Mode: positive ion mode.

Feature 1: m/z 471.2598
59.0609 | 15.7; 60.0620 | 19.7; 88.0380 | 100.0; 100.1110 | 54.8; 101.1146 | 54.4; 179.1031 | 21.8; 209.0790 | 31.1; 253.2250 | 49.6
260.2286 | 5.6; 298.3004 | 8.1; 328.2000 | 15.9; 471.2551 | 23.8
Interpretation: Fragments with one fitting formula: 100.1110 C6H14N+, 88.0380 C3H6NO2+, 59.0609 C2H7N2+. RT 110.4 min.

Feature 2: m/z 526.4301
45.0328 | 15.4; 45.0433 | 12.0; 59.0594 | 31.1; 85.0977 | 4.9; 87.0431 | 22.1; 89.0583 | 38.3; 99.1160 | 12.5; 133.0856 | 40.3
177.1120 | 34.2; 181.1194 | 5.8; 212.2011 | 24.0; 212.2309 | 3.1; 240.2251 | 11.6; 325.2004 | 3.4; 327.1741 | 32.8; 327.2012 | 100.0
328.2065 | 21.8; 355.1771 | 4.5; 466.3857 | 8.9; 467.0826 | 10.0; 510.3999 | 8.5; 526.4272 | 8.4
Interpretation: Fragments with one fitting formula: 99.1160 C7H15+, 87.0431 C4H7O2+, 59.0594 C2H7N2+, 45.0328 C2H5O+. RT 110.5 min.

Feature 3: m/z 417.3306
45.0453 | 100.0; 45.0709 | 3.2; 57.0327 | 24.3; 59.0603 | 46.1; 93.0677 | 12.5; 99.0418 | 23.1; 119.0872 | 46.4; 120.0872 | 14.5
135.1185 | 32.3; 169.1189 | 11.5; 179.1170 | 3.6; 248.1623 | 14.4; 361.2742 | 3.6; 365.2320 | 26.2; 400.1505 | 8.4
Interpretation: Fragments with one fitting formula: 59.0603 C2H7N2+, 57.0327 C3H5O+. RT 110.6 min.

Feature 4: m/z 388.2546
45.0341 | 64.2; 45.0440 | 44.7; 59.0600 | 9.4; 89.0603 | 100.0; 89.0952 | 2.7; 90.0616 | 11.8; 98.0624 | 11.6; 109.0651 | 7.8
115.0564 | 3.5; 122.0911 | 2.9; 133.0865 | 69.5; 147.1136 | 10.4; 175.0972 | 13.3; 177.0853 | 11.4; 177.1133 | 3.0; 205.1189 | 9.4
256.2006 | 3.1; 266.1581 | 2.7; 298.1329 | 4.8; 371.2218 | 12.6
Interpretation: Fragments with one fitting formula: 133.0865 C6H13O3+, 89.0603 C4H9O2+, 59.0600 C2H7N2+, 45.0341 C2H5O+. Commonly read as 133.0865 (polyethylene glycol unit), 89.0603 (polyethylene glycol unit), though other structures fit. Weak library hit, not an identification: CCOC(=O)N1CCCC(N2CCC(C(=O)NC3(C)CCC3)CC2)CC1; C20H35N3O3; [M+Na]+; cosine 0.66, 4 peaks. RT 110.7 min.

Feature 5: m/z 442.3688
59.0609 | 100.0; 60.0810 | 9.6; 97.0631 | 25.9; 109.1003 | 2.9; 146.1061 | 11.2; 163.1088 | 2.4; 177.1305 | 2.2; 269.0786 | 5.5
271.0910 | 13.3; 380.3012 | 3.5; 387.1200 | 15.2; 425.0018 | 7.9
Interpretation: Fragments with one fitting formula: 60.0810 C3H10N+, 59.0609 C2H7N2+. RT 111.2 min.

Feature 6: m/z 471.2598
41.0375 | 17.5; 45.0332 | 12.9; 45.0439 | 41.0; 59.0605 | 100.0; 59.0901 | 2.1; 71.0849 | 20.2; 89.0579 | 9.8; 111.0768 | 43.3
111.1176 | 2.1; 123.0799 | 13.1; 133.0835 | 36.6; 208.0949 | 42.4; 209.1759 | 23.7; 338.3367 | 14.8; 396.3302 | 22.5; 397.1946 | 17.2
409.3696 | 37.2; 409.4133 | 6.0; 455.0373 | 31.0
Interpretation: Fragments with one fitting formula: 71.0849 C5H11+, 59.0605 C2H7N2+, 45.0332 C2H5O+, 41.0375 C3H5+. RT 112.5 min.

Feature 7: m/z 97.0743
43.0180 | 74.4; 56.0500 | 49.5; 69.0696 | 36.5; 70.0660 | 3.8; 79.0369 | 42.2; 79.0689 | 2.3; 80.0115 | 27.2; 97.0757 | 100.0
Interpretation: Fragments with one fitting formula: 69.0696 C5H9+. RT 116.4 min.

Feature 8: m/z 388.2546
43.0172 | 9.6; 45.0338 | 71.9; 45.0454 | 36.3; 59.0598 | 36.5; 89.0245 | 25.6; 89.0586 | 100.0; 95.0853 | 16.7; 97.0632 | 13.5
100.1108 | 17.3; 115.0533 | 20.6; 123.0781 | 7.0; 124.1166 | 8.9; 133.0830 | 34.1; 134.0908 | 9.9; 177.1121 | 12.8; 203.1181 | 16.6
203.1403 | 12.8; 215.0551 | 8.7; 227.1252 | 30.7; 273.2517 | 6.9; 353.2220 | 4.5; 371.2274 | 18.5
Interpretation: Neutral losses: NH3 to 371.2274. Fragments with one fitting formula: 100.1108 C6H14N+, 95.0853 C7H11+, 89.0586 C4H9O2+, 59.0598 C2H7N2+, 45.0338 C2H5O+, 43.0172 C2H3O+. Commonly read as 89.0586 (polyethylene glycol unit), though other structures fit. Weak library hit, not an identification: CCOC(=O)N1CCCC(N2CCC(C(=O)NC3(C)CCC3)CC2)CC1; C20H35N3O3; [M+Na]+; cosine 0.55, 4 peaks. RT 118.4 min.

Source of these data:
Species: Homo sapiens
MS platform: 6545 Q-TOF LC/MS
Dose: 10 uL injection
Dataset: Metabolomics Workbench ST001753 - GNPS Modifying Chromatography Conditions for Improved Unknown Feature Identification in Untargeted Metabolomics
